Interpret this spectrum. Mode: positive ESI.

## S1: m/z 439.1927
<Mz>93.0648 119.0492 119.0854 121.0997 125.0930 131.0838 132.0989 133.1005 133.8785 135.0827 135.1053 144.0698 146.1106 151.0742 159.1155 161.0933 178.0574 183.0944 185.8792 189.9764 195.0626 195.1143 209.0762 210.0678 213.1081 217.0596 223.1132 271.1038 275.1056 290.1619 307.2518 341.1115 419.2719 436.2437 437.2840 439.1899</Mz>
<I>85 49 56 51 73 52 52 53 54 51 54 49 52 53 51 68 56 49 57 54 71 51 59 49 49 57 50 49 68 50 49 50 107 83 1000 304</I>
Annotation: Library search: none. No formula scored well. Fragments with one fitting formula: 133.1005 C10H13+, 119.0854 C9H11+. RT 242 s.

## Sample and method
Source given for the study: Homo sapiens
Mass spectrometer: maXis
Preparation in this study: Swabs of laptop surface extracted and analysed by LC-MS/MS on a Bruker maXis instrument.
Study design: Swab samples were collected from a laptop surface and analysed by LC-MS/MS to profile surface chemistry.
Setting: laptop surface
Material: laptop surface swab
Data set: laptop v3
Tags: Laptop
Accession: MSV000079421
